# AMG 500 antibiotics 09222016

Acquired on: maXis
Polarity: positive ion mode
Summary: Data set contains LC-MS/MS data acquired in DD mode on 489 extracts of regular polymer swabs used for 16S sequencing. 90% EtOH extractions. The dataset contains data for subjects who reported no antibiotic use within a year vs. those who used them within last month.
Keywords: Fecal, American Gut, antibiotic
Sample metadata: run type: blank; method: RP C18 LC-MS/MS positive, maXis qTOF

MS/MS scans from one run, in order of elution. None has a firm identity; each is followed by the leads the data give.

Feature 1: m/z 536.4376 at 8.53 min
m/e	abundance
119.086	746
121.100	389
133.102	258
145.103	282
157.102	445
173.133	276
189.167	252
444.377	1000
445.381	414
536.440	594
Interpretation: Unknown.

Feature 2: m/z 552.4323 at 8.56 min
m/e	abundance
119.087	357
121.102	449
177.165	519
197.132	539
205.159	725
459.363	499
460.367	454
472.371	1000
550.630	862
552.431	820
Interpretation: Unassigned.

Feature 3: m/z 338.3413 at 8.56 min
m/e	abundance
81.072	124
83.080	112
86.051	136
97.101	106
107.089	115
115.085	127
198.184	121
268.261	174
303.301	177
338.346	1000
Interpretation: Unassigned.

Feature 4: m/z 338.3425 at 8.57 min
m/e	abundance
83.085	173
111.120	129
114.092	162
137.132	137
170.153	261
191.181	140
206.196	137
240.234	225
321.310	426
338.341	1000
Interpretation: The ion is C22H44NO+.

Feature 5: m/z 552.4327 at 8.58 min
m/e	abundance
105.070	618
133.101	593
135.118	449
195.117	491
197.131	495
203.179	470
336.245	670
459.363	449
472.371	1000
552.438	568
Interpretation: Unknown.

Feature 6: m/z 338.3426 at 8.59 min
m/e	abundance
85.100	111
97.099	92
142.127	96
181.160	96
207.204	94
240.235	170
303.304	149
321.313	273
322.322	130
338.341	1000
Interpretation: The ion is C22H44NO+.

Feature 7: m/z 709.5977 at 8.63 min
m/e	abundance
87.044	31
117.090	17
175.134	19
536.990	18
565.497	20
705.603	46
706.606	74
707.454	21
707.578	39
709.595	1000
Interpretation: No annotation.

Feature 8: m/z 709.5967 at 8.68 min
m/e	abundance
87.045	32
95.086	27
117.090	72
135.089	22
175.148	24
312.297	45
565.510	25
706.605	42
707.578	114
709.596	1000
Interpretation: Unassigned.

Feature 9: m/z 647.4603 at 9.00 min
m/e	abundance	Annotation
147.114	129
235.051	79	C12H12O3P+
291.114	143	C16H20O3P+
312.294	62
345.164	30
347.176	216	C20H28O3P+
385.236	80
441.294	104
591.399	50	C38H56O3P+ loss of C4H8
647.458	1000	C42H64O3P+ precursor
Interpretation: [M+H]+ of C42H63O3P; a weak lead is Irgafos 168, CC(C)(C)c1ccc(OP(Oc2ccc(C(C)(C)C)cc2C(C)(C)C)Oc2ccc(C(C)(C)C)cc2C(C)(C)C)c(C(C)(C)C)c1 or something close to it. Class: Benzene and substituted derivatives. Estimated probability 0.57.
Possible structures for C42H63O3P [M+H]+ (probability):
- Irgafos 168, CC(C)(C)c1ccc(OP(Oc2ccc(C(C)(C)C)cc2C(C)(C)C)Oc2ccc(C(C)(C)C)cc2C(C)(C)C)c(C(C)(C)C)c1: 0.43
- tris(2,6-ditert-butylphenyl) phosphite, CC(C)(C)c1cccc(C(C)(C)C)c1OP(Oc1c(C(C)(C)C)cccc1C(C)(C)C)Oc1c(C(C)(C)C)cccc1C(C)(C)C: 0.11
- something else: 0.46

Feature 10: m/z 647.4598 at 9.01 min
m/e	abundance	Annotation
98.983	39
147.116	125	C11H15+
148.122	31
189.163	22	C14H21+
235.053	86
291.114	108	C16H20O3P+
347.177	76
441.297	53
632.637	21
647.459	1000	C42H64O3P+ precursor
Interpretation: Tentatively Irgafos 168, CC(C)(C)c1ccc(OP(Oc2ccc(C(C)(C)C)cc2C(C)(C)C)Oc2ccc(C(C)(C)C)cc2C(C)(C)C)c(C(C)(C)C)c1 (C42H63O3P, [M+H]+). Class: Benzene and substituted derivatives. Estimated probability 0.65.
Possible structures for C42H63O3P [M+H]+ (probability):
- Irgafos 168, CC(C)(C)c1ccc(OP(Oc2ccc(C(C)(C)C)cc2C(C)(C)C)Oc2ccc(C(C)(C)C)cc2C(C)(C)C)c(C(C)(C)C)c1: 0.65
- tris[2-tert-butyl-4-(2-methylpropyl)phenyl] phosphite, CC(C)Cc1ccc(OP(Oc2ccc(CC(C)C)cc2C(C)(C)C)Oc2ccc(CC(C)C)cc2C(C)(C)C)c(C(C)(C)C)c1: 0.03
- something else: 0.32

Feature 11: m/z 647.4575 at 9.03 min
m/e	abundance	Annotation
98.985	26
119.087	29
147.118	135	C11H15+
235.051	108	C12H12O3P+
236.057	26
291.115	147
329.169	27
347.177	123
441.293	58
647.458	1000	C42H64O3P+ precursor
Interpretation: Tentatively Irgafos 168, CC(C)(C)c1ccc(OP(Oc2ccc(C(C)(C)C)cc2C(C)(C)C)Oc2ccc(C(C)(C)C)cc2C(C)(C)C)c(C(C)(C)C)c1 (C42H63O3P, [M+H]+). Class: Benzene and substituted derivatives. Estimated probability 0.66.
Possible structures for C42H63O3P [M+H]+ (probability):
- Irgafos 168, CC(C)(C)c1ccc(OP(Oc2ccc(C(C)(C)C)cc2C(C)(C)C)Oc2ccc(C(C)(C)C)cc2C(C)(C)C)c(C(C)(C)C)c1: 0.66
- tris[2-tert-butyl-4-(2-methylpropyl)phenyl] phosphite, CC(C)Cc1ccc(OP(Oc2ccc(CC(C)C)cc2C(C)(C)C)Oc2ccc(CC(C)C)cc2C(C)(C)C)c(C(C)(C)C)c1: 0.03
- something else: 0.31

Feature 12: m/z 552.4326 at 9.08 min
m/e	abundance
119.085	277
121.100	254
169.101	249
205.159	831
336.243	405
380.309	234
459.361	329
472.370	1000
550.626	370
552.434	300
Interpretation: No annotation.

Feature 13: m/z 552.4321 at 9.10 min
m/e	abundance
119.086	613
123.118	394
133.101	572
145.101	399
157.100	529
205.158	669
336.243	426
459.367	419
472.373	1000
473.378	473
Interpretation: Unknown.

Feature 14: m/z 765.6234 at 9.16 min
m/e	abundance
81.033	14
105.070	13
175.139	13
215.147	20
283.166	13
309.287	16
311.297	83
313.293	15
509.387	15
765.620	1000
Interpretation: Best ion formula, uncertain: C44H86NaO8+. Another ion of the same compound would help confirm this.

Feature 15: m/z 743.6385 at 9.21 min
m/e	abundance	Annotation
283.263	995	C18H35O2+
284.265	164
285.270	23
311.295	1000	C20H39O2+
312.298	233
313.299	31
Interpretation: Best ion formula, uncertain: C44H87O8+. Estimated probability 0.68.
Possible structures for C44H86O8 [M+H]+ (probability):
- CCCCCCCCCCCCCCCCCC(=O)OCCOCCOCCOCCOCCOC(=O)CCCCCCCCCCCCCCC: 0.45
- something else: 0.55

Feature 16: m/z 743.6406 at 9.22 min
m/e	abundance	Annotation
283.262	993	C18H35O2+
284.266	156
311.294	1000	C20H39O2+
312.297	193
Interpretation: Best ion formula, uncertain: C44H87O8+. Estimated probability 0.68.
Possible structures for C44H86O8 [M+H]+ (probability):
- CCCCCCCCCCCCCCCCCC(=O)OCCOCCOCCOCCOCCOC(=O)CCCCCCCCCCCCCCC: 0.45
- something else: 0.55

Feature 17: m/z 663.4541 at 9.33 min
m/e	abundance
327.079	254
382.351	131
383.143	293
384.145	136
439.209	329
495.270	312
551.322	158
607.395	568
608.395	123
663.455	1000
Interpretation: The ion is C42H64O4P+. This scan alone may not settle the call.

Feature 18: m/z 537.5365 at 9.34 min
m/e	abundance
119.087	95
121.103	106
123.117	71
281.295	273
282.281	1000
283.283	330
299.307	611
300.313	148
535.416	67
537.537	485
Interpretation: Best ion formula, uncertain: C34H69N2O2+. This scan alone may not settle the call.

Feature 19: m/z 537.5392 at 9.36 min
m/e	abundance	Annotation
131.089	54
133.102	73	C10H13+
137.132	64	C10H17+
149.135	76
254.247	56	C16H32NO+
281.296	291	C18H37N2+
282.279	1000	C18H36NO+
283.283	190
299.304	429	C18H39N2O+
537.536	383	C34H69N2O2+ precursor
Interpretation: [M+H]+ of C34H68N2O2; a weak lead is N-[2-(hexadecanoylamino)ethyl]hexadecanamide, CCCCCCCCCCCCCCCC(=O)NCCNC(=O)CCCCCCCCCCCCCCC or something close to it. Class: Fatty Acyls. Estimated probability 0.63.
Possible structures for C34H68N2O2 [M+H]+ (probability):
- N-[2-(hexadecanoylamino)ethyl]hexadecanamide, CCCCCCCCCCCCCCCC(=O)NCCNC(=O)CCCCCCCCCCCCCCC: 0.63
- something else: 0.37

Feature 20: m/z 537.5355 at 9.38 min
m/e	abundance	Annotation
95.085	164	C7H11+
157.100	120	C12H13+
159.111	65
254.248	64	C16H32NO+
281.293	271
282.278	1000	C18H36NO+
283.286	123
299.306	360	C18H39N2O+
300.310	76
537.534	180	C34H69N2O2+ precursor
Interpretation: Likely formula C34H68N2O2 ([M+H]+, ion C34H69N2O2+). Class: Fatty Acyls. Estimated probability 0.85.
Possible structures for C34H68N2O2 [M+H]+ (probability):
- N-[2-(hexadecanoylamino)ethyl]hexadecanamide, CCCCCCCCCCCCCCCC(=O)NCCNC(=O)CCCCCCCCCCCCCCC: 0.38
- 2-hexyl-N-[2-(2-hexyldecanoylamino)ethyl]decanamide, CCCCCCCCC(CCCCCC)C(=O)NCCNC(=O)C(CCCCCC)CCCCCCCC: 0.07
- something else: 0.55

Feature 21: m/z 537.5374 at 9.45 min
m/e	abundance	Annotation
83.084	43
121.102	45	C9H13+
147.116	42	C11H15+
173.133	53	C13H17+
281.295	434	C18H37N2+
282.279	1000	C18H36NO+
283.283	156
299.305	473	C18H39N2O+
300.306	123
537.535	547	C34H69N2O2+ precursor
Interpretation: [M+H]+ of C34H68N2O2; a weak lead is N-[2-(hexadecanoylamino)ethyl]hexadecanamide, CCCCCCCCCCCCCCCC(=O)NCCNC(=O)CCCCCCCCCCCCCCC or something close to it. Class: Fatty Acyls. Estimated probability 0.65.
Possible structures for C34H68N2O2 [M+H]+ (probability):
- N-[2-(hexadecanoylamino)ethyl]hexadecanamide, CCCCCCCCCCCCCCCC(=O)NCCNC(=O)CCCCCCCCCCCCCCC: 0.65
- something else: 0.35

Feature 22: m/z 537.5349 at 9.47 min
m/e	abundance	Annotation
91.056	31
95.084	45
137.134	29
281.296	333	C18H37N2+
282.279	1000	C18H36NO+
283.282	279
284.283	33
299.305	677	C18H39N2O+
300.307	64
537.535	650	C34H69N2O2+ precursor
Interpretation: [M+H]+ of C34H68N2O2; a weak lead is N-[2-(hexadecanoylamino)ethyl]hexadecanamide, CCCCCCCCCCCCCCCC(=O)NCCNC(=O)CCCCCCCCCCCCCCC or something close to it. Class: Fatty Acyls. Estimated probability 0.65.
Possible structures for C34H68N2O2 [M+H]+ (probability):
- N-[2-(hexadecanoylamino)ethyl]hexadecanamide, CCCCCCCCCCCCCCCC(=O)NCCNC(=O)CCCCCCCCCCCCCCC: 0.65
- something else: 0.35

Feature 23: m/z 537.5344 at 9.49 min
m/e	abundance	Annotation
254.259	25
281.295	234	C18H37N2+
282.200	22
282.279	1000	C18H36NO+
283.282	135
284.285	35
299.307	556	C18H39N2O+
300.304	64
309.263	24
537.538	430	C34H69N2O2+ precursor
Interpretation: [M+H]+ of C34H68N2O2; a weak lead is N-[2-(hexadecanoylamino)ethyl]hexadecanamide, CCCCCCCCCCCCCCCC(=O)NCCNC(=O)CCCCCCCCCCCCCCC or something close to it. Class: Fatty Acyls. Estimated probability 0.66.
Possible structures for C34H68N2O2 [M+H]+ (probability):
- N-[2-(hexadecanoylamino)ethyl]hexadecanamide, CCCCCCCCCCCCCCCC(=O)NCCNC(=O)CCCCCCCCCCCCCCC: 0.66
- something else: 0.34

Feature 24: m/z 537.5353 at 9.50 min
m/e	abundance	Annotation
147.116	40	C11H15+
171.112	40
182.151	26
254.250	51
281.294	274	C18H37N2+
282.280	1000	C18H36NO+
283.281	137
299.305	680	C18H39N2O+
300.310	96
537.538	361	C34H69N2O2+ precursor
Interpretation: [M+H]+ of C34H68N2O2; a weak lead is N-[2-(hexadecanoylamino)ethyl]hexadecanamide, CCCCCCCCCCCCCCCC(=O)NCCNC(=O)CCCCCCCCCCCCCCC or something close to it. Class: Fatty Acyls. Estimated probability 0.65.
Possible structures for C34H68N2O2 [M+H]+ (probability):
- N-[2-(hexadecanoylamino)ethyl]hexadecanamide, CCCCCCCCCCCCCCCC(=O)NCCNC(=O)CCCCCCCCCCCCCCC: 0.65
- something else: 0.35

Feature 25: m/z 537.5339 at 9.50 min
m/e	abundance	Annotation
83.085	39
123.119	60
133.102	44	C10H13+
271.272	44
281.294	356	C18H37N2+
282.279	1000	C18H36NO+
283.283	274
299.304	661	C18H39N2O+
300.306	111
537.537	603	C34H69N2O2+ precursor
Interpretation: [M+H]+ of C34H68N2O2; a weak lead is N-[2-(hexadecanoylamino)ethyl]hexadecanamide, CCCCCCCCCCCCCCCC(=O)NCCNC(=O)CCCCCCCCCCCCCCC or something close to it. Class: Fatty Acyls. Estimated probability 0.65.
Possible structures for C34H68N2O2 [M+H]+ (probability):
- N-[2-(hexadecanoylamino)ethyl]hexadecanamide, CCCCCCCCCCCCCCCC(=O)NCCNC(=O)CCCCCCCCCCCCCCC: 0.65
- something else: 0.35

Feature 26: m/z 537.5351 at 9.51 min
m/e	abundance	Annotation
81.067	48
121.101	49	C9H13+
281.295	434	C18H37N2+
282.280	1000	C18H36NO+
283.281	203
284.288	39
299.305	697	C18H39N2O+
300.306	154
301.311	42
537.535	539	C34H69N2O2+ precursor
Interpretation: [M+H]+ of C34H68N2O2; a weak lead is N-[2-(hexadecanoylamino)ethyl]hexadecanamide, CCCCCCCCCCCCCCCC(=O)NCCNC(=O)CCCCCCCCCCCCCCC or something close to it. Class: Fatty Acyls. Estimated probability 0.65.
Possible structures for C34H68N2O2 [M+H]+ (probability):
- N-[2-(hexadecanoylamino)ethyl]hexadecanamide, CCCCCCCCCCCCCCCC(=O)NCCNC(=O)CCCCCCCCCCCCCCC: 0.65
- something else: 0.35

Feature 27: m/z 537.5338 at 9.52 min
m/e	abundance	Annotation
123.112	29
254.248	40	C16H32NO+
281.294	335	C18H37N2+
282.278	1000	C18H36NO+
283.285	150
299.306	559	C18H39N2O+
300.304	92
519.527	38
535.427	39
537.535	576	C34H69N2O2+ precursor
Interpretation: [M+H]+ of C34H68N2O2; a weak lead is N-[2-(hexadecanoylamino)ethyl]hexadecanamide, CCCCCCCCCCCCCCCC(=O)NCCNC(=O)CCCCCCCCCCCCCCC or something close to it. Class: Fatty Acyls. Estimated probability 0.66.
Possible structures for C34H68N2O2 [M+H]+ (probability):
- N-[2-(hexadecanoylamino)ethyl]hexadecanamide, CCCCCCCCCCCCCCCC(=O)NCCNC(=O)CCCCCCCCCCCCCCC: 0.66
- something else: 0.34

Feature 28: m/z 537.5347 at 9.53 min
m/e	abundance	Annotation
95.082	41
177.158	34
254.250	32
281.297	236
282.280	1000	C18H36NO+
283.282	127
299.305	547	C18H39N2O+
300.310	70
310.310	42	C20H40NO+
537.536	516	C34H69N2O2+ precursor
Interpretation: Likely formula C34H68N2O2 ([M+H]+, ion C34H69N2O2+). This scan alone may not settle the call. Estimated probability 0.75.
Possible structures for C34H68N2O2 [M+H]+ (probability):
- N-[2-(hexadecanoylamino)ethyl]hexadecanamide, CCCCCCCCCCCCCCCC(=O)NCCNC(=O)CCCCCCCCCCCCCCC: 0.28
- 2-hexyl-N-[2-(2-hexyldecanoylamino)ethyl]decanamide, CCCCCCCCC(CCCCCC)C(=O)NCCNC(=O)C(CCCCCC)CCCCCCCC: 0.05
- something else: 0.67

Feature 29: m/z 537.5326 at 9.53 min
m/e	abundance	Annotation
119.085	39
145.102	38
171.117	36
281.294	430	C18H37N2+
282.279	1000	C18H36NO+
283.285	143
299.232	32
299.306	601	C18H39N2O+
300.310	133
537.534	430	C34H69N2O2+ precursor
Interpretation: [M+H]+ of C34H68N2O2; a weak lead is N-[2-(hexadecanoylamino)ethyl]hexadecanamide, CCCCCCCCCCCCCCCC(=O)NCCNC(=O)CCCCCCCCCCCCCCC or something close to it. Class: Fatty Acyls. Estimated probability 0.65.
Possible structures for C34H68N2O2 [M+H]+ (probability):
- N-[2-(hexadecanoylamino)ethyl]hexadecanamide, CCCCCCCCCCCCCCCC(=O)NCCNC(=O)CCCCCCCCCCCCCCC: 0.65
- something else: 0.35

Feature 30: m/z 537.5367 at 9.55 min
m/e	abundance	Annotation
81.068	37
105.070	30
281.296	321	C18H37N2+
282.280	1000	C18H36NO+
283.285	175
299.305	597	C18H39N2O+
300.302	91
301.326	44
519.521	34
537.536	370	C34H69N2O2+ precursor
Interpretation: [M+H]+ of C34H68N2O2; a weak lead is N-[2-(hexadecanoylamino)ethyl]hexadecanamide, CCCCCCCCCCCCCCCC(=O)NCCNC(=O)CCCCCCCCCCCCCCC or something close to it. Class: Fatty Acyls. Estimated probability 0.66.
Possible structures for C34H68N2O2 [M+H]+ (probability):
- N-[2-(hexadecanoylamino)ethyl]hexadecanamide, CCCCCCCCCCCCCCCC(=O)NCCNC(=O)CCCCCCCCCCCCCCC: 0.66
- something else: 0.34

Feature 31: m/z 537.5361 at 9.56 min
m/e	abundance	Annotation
143.090	33
177.172	28
201.165	35
254.246	70	C16H32NO+
281.294	260	C18H37N2+
282.279	1000	C18H36NO+
283.284	114
299.308	513
519.524	56	C34H67N2O+ loss of H2O
537.535	419
Interpretation: [M+H]+ of C34H68N2O2; a weak lead is N-[2-(hexadecanoylamino)ethyl]hexadecanamide, CCCCCCCCCCCCCCCC(=O)NCCNC(=O)CCCCCCCCCCCCCCC or something close to it. Class: Fatty Acyls. Estimated probability 0.65.
Possible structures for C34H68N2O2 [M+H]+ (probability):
- N-[2-(hexadecanoylamino)ethyl]hexadecanamide, CCCCCCCCCCCCCCCC(=O)NCCNC(=O)CCCCCCCCCCCCCCC: 0.65
- something else: 0.35

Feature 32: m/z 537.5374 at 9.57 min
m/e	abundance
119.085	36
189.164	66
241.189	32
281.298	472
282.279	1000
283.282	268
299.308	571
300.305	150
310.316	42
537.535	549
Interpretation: Best ion formula, uncertain: C34H69N2O2+. This scan alone may not settle the call.

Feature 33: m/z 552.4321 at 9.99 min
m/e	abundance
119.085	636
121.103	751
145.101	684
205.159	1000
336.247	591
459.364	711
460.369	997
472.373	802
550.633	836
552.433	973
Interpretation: No annotation.

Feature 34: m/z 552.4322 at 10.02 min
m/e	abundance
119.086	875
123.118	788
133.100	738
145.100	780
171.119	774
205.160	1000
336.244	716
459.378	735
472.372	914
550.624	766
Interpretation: No confident match or formula.
